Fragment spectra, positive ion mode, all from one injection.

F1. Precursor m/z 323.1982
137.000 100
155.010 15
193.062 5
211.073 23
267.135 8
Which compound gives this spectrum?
[M+H]+ of C15H31O5P, probably butyl 3-dibutoxyphosphorylpropanoate, CCCCOC(=O)CCP(=O)(OCCCC)OCCCC. Class: Organic phosphonic acids and derivatives. Observed at 247 s.
Chance of each structure for C15H31O5P [M+H]+: butyl 3-dibutoxyphosphorylpropanoate, CCCCOC(=O)CCP(=O)(OCCCC)OCCCC 73%; none of these 27%
Annotated peaks: 137.000 = C3H6O4P+; 155.010 = C3H8O5P+; 193.062 = C7H14O4P+; 211.073 = C7H16O5P+; 267.135 = C11H24O5P+

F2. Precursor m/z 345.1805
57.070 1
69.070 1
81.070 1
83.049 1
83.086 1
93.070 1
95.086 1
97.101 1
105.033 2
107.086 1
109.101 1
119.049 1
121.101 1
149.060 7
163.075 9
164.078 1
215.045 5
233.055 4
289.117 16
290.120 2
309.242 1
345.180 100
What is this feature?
Ranked ion formulas (unconfirmed): C19H25N2O4+, score 0.58. The first would be C19H24N2O4 as [M+H]+. Assuming C19H25N2O4+: main product ions: 289.117 C15H17N2O4+, 233.055 C11H9N2O4+, 215.045 C11H7N2O3+, 163.075 C10H11O2+, 149.060 C9H9O2+, 121.101 C9H13+, 119.049 C8H7O+, 109.101 C8H13+, 107.086 C8H11+, 105.033 C7H5O+, 97.101 C7H13+, 95.086 C7H11+, 93.070 C7H9+, 83.086 C6H11+, 83.049 C5H7O+, 81.070 C6H9+, 69.070 C5H9+, 57.070 C4H9+. Precursor loses C4H8 to 289.117. Observed at 247 s.

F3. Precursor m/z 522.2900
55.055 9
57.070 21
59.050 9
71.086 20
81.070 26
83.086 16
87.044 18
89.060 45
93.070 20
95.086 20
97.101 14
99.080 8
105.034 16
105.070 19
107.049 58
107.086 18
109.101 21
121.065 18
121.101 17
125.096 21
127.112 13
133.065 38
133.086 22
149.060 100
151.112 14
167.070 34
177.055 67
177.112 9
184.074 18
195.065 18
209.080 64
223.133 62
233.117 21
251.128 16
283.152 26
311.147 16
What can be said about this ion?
Ranked ion formulas (unconfirmed): C28H44NO6S+, score 0.11. Fragments with one fitting formula: 151.112 C10H15O+, 133.086 C6H13O3+, 125.096 C8H13O+, 121.101 C9H13+, 109.101 C8H13+, 107.086 C8H11+, 105.070 C8H9+, 97.101 C7H13+, 95.086 C7H11+, 93.070 C7H9+, 89.060 C4H9O2+, 87.044 C4H7O2+, 83.086 C6H11+, 81.070 C6H9+, 71.086 C5H11+, 59.050 C3H7O+, 57.070 C4H9+, 55.055 C4H7+. Observed at 248 s.

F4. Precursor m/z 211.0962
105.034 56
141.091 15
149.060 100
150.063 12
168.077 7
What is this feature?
Tentatively 2-(2-Hydroxyethoxy)ethyl benzoate, O=C(OCCOCCO)c1ccccc1 or a related isomer (C11H14O4, [M+H]+). Class: Benzene and substituted derivatives. Observed at 249 s.
Chance of each structure for C11H14O4 [M+H]+: 2-(2-Hydroxyethoxy)ethyl benzoate, O=C(OCCOCCO)c1ccccc1 44%; none of these 56%
Annotated peaks: 105.034 = C7H5O+; 141.091 = C8H13O2+; 149.060 = C9H9O2+

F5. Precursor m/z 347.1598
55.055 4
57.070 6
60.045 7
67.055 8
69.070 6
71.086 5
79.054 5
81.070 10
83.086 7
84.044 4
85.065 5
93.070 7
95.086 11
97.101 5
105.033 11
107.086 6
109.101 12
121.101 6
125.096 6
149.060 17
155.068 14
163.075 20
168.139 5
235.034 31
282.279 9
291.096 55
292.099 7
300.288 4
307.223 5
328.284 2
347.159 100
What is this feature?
Ion formula probably C14H29NaO6P+. Observed at 250 s.
Chance of each structure for C14H29O6P [M+Na]+: CCCCOC(=O)COP(=O)(OCCCC)OCCCC (in silico) 13%; none of these 87%
Annotated peaks: 55.055 = C4H7+; 57.070 = C4H9+; 67.055 = C5H7+; 69.070 = C5H9+; 71.086 = C5H11+; 79.054 = C6H7+; 81.070 = C6H9+; 83.086 = C6H11+; 85.065 = C5H9O+; 93.070 = C7H9+; 95.086 = C7H11+; 97.101 = C7H13+; 105.033 = C7H5O+; 107.086 = C8H11+; 109.101 = C8H13+; 121.101 = C9H13+; 125.096 = C8H13O+; 149.060 = C9H9O2+; 155.068 = C6H12NaO3+; 163.075 = C10H11O2+; 235.034 = C6H13NaO6P+; 291.096 = C10H21NaO6P+; 347.159 = C14H29NaO6P+ (precursor)

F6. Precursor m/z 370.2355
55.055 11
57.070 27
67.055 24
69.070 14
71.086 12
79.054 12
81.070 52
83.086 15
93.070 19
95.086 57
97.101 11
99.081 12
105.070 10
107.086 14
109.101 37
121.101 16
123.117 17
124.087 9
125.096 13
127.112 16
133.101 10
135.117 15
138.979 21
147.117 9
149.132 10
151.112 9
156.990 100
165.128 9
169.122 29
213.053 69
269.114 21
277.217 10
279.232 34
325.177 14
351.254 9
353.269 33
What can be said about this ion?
Precursor loses C2H7N to 325.177. Fragments with one fitting formula: 165.128 C11H17O+, 151.112 C10H15O+, 149.132 C11H17+, 147.117 C11H15+, 135.117 C10H15+, 133.101 C10H13+, 127.112 C8H15O+, 125.096 C8H13O+, 124.087 C6H10N3+, 123.117 C9H15+, 121.101 C9H13+, 109.101 C8H13+, 107.086 C8H11+, 105.070 C8H9+, 99.081 C6H11O+, 97.101 C7H13+, 95.086 C7H11+, 93.070 C7H9+, 83.086 C6H11+, 81.070 C6H9+, 79.054 C6H7+, 71.086 C5H11+, 69.070 C5H9+, 67.055 C5H7+, 57.070 C4H9+, 55.055 C4H7+. Observed at 250 s.

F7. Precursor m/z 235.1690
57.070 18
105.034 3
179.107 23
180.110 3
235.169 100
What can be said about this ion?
[M+H]+ of C15H22O2, probably 3,5-Ditert-butyl-4-hydroxybenzaldehyde, CC(C)(C)c1cc(C=O)cc(C(C)(C)C)c1O. Observed at 251 s.
Chance of each structure for C15H22O2 [M+H]+: 3,5-Ditert-butyl-4-hydroxybenzaldehyde, CC(C)(C)c1cc(C=O)cc(C(C)(C)C)c1O 87%; 3,5-Di-tert-butylsalicylaldehyde, CC(C)(C)c1cc(C=O)c(O)c(C(C)(C)C)c1 6%; none of these 7%
Annotated peaks: 57.070 = C4H9+ (*C(C)(C)C); 105.034 = C7H5O+ benzoyl; 179.107 = C11H15O2+ (*c1cc(C=O)cc(C(C)(C)C)c1O); 235.169 = C15H23O2+ (precursor)

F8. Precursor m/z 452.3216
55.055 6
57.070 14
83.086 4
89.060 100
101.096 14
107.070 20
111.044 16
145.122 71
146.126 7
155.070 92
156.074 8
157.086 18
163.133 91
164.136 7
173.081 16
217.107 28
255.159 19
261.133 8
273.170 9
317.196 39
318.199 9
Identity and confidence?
[M+NH4]+ of C22H42O8, probably Bis[2-(2-butoxyethoxy)ethyl] hexandioate, CCCCOCCOCCOC(=O)CCCCC(=O)OCCOCCOCCCC. Observed at 253 s.
Chance of each structure for C22H42O8 [M+NH4]+: Bis[2-(2-butoxyethoxy)ethyl] hexandioate, CCCCOCCOCCOC(=O)CCCCC(=O)OCCOCCOCCCC 71%; bis[2-(2-butoxyethoxy)ethyl] 2-propylpropanedioate, CCCCOCCOCCOC(=O)C(CCC)C(=O)OCCOCCOCCCC 3%; none of these 26%
Annotated peaks: 55.055 = C4H7+; 57.070 = C4H9+ (*CCCC); 83.086 = C6H11+; 89.060 = C4H9O2+; 101.096 = C6H13O+ (*CCOCCCC); 107.070 = C4H11O3+; 111.044 = C6H7O2+; 145.122 = C8H17O2+ (*CCOCCOCCCC); 155.070 = C8H11O3+; 157.086 = C8H13O3+; 163.133 = C8H19O3+ (*OCCOCCOCCCC); 173.081 = C8H13O4+; 217.107 = C10H17O5+

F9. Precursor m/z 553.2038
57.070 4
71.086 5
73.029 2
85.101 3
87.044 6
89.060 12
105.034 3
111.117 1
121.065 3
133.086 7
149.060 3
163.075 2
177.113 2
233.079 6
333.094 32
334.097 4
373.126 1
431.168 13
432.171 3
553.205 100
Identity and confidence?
Ion formula probably C28H34NaO10+. This scan alone may not settle the call. Observed at 255 s.
Annotated peaks: 57.070 = C4H9+; 71.086 = C5H11+; 73.029 = C3H5O2+; 85.101 = C6H13+; 87.044 = C4H7O2+; 89.060 = C4H9O2+; 105.034 = C7H5O+; 111.117 = C8H15+; 121.065 = C8H9O+; 133.086 = C6H13O3+; 149.060 = C9H9O2+; 163.075 = C10H11O2+; 177.113 = C8H17O4+; 233.079 = C11H14NaO4+; 333.094 = C15H18NaO7+; 373.126 = C18H22NaO7+; 553.205 = C28H34NaO10+ (precursor)

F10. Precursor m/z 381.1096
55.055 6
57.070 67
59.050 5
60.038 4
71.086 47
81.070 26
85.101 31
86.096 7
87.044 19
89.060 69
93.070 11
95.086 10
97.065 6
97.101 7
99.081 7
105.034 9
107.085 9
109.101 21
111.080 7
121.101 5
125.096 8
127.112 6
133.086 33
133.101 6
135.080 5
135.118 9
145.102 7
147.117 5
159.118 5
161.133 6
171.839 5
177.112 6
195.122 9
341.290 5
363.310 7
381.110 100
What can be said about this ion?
[M+K]+ of C20H22O5; best candidate, uncertain: Di(propylene glycol) dibenzoate, CC(COCC(C)OC(=O)c1ccccc1)OC(=O)c1ccccc1. This ion alone may not settle the call. Observed at 260 s.
Annotated peaks: 55.055 = C4H7+; 57.070 = C4H9+; 59.050 = C3H7O+; 71.086 = C5H11+; 81.070 = C6H9+; 85.101 = C6H13+; 87.044 = C4H7O2+; 93.070 = C7H9+; 95.086 = C7H11+; 97.065 = C6H9O+; 97.101 = C7H13+; 99.081 = C6H11O+; 105.034 = C7H5O+; 107.085 = C8H11+; 109.101 = C8H13+; 111.080 = C7H11O+; 121.101 = C9H13+; 125.096 = C8H13O+; 127.112 = C8H15O+; 133.101 = C10H13+; 135.080 = C9H11O+; 135.118 = C10H15+; 145.102 = C11H13+; 147.117 = C11H15+; 159.118 = C12H15+; 161.133 = C12H17+; 381.110 = C20H22KO5+ (precursor)

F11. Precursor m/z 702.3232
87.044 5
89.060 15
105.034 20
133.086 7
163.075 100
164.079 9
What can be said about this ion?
Tentatively Di(propylene glycol) dibenzoate, CC(COCC(C)OC(=O)c1ccccc1)OC(=O)c1ccccc1 or a related isomer (C20H22O5, [2M+NH4]+). This ion alone may not settle the call. Observed at 261 s.
Annotated peaks: 87.044 = C4H7O2+; 105.034 = C7H5O+; 163.075 = C10H11O2+

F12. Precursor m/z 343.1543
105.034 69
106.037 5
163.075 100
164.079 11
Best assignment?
[M+H]+ of C20H22O5; best candidate, uncertain: Di(propylene glycol) dibenzoate, CC(COCC(C)OC(=O)c1ccccc1)OC(=O)c1ccccc1. Class: Benzene and substituted derivatives. Observed at 262 s.
Chance of each structure for C20H22O5 [M+H]+: Di(propylene glycol) dibenzoate, CC(COCC(C)OC(=O)c1ccccc1)OC(=O)c1ccccc1 61%; 2-(2-benzoyloxypropoxy)propyl benzoate, CC(COC(=O)c1ccccc1)OCC(C)OC(=O)c1ccccc1 11%; 3-(3-benzoyloxypropoxy)propyl benzoate, O=C(OCCCOCCCOC(=O)c1ccccc1)c1ccccc1 10%; 2-(1-benzoyloxypropan-2-yloxy)propyl benzoate, CC(COC(=O)c1ccccc1)OC(C)COC(=O)c1ccccc1 9%; none of these 9%
Annotated peaks: 105.034 = C7H5O+; 163.075 = C10H11O2+

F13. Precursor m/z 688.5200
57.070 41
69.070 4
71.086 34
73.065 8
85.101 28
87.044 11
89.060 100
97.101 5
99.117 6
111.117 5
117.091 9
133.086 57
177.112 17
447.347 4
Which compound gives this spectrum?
Tentatively CCCCCCCCCCCCOCCOCCOCCOCCOCCOCCOCCOCCOCCOCCOCCO or a related isomer (C34H70O12, [M+NH4]+). Class: Organooxygen compounds. Observed at 262 s.
Chance of each structure for C34H70O12 [M+NH4]+: CCCCCCCCCCCCOCCOCCOCCOCCOCCOCCOCCOCCOCCOCCOCCO 57%; none of these 43%
Annotated peaks: 57.070 = C4H9+; 69.070 = C5H9+; 71.086 = C5H11+; 73.065 = C4H9O+; 85.101 = C6H13+; 87.044 = C4H7O2+; 89.060 = C4H9O2+; 97.101 = C7H13+; 99.117 = C7H15+; 111.117 = C8H15+; 117.091 = C6H13O2+; 133.086 = C6H13O3+; 177.112 = C8H17O4+

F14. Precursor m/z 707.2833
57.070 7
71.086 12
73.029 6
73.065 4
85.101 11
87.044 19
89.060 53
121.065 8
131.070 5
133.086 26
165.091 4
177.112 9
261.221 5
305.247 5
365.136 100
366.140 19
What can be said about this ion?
Ion formula probably C40H44NaO10+. This ion alone may not settle the call. Observed at 262 s.
Annotated peaks: 57.070 = C4H9+; 71.086 = C5H11+; 73.029 = C3H5O2+; 73.065 = C4H9O+; 85.101 = C6H13+; 87.044 = C4H7O2+; 121.065 = C8H9O+; 131.070 = C6H11O3+; 165.091 = C10H13O2+; 261.221 = C18H29O+; 305.247 = C20H33O2+; 365.136 = C20H22NaO5+

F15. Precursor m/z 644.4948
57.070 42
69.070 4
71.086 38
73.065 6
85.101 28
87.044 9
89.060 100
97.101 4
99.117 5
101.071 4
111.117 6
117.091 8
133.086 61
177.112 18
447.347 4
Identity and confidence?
Tentatively CCCCCCCCCCCCOCCOCCOCCOCCOCCOCCOCCOCCOCCOCCO or a related isomer (C32H66O11, [M+NH4]+). Class: Organooxygen compounds. Observed at 263 s.
Chance of each structure for C32H66O11 [M+NH4]+: CCCCCCCCCCCCOCCOCCOCCOCCOCCOCCOCCOCCOCCOCCO 54%; none of these 46%
Annotated peaks: 57.070 = C4H9+; 69.070 = C5H9+; 71.086 = C5H11+; 73.065 = C4H9O+; 85.101 = C6H13+; 87.044 = C4H7O2+; 89.060 = C4H9O2+; 97.101 = C7H13+; 99.117 = C7H15+; 111.117 = C8H15+; 117.091 = C6H13O2+; 133.086 = C6H13O3+; 177.112 = C8H17O4+

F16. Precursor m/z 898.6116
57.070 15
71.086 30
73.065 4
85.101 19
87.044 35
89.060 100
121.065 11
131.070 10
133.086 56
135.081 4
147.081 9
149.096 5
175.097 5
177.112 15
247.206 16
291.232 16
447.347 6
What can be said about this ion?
Tentatively CCCCCCCCCc1ccc(OCCOCCOCCOCCOCCOCCOCCOCCOCCOCCOCCOCCOCCOCCOCCO)cc1 or a related isomer (C45H84O16, [M+NH4]+). Observed at 264 s.
Chance of each structure for C45H84O16 [M+NH4]+: CCCCCCCCCc1ccc(OCCOCCOCCOCCOCCOCCOCCOCCOCCOCCOCCOCCOCCOCCOCCO)cc1 39%; CCC(C)CCC(CC)c1ccc(OCCOCCOCCOCCOCCOCCOCCOCCOCCOCCOCCOCCOCCOCCOCCO)cc1 4%; none of these 57%
Annotated peaks: 57.070 = C4H9+; 71.086 = C5H11+; 73.065 = C4H9O+; 85.101 = C6H13+; 87.044 = C4H7O2+; 89.060 = C4H9O2+; 121.065 = C8H9O+; 131.070 = C6H11O3+; 133.086 = C6H13O3+; 135.081 = C9H11O+; 147.081 = C10H11O+; 149.096 = C10H13O+; 175.097 = C8H15O4+; 177.112 = C8H17O4+; 247.206 = C17H27O+; 291.232 = C19H31O2+; 447.347 = C28H47O4+

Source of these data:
Species: Homo sapiens
Acquired on: Q Exactive
Run details: extract: ethanol-water (9:1); method: C18 reverse phase, positive ESI, Q Exactive; material: arm skin swab; time: day 1
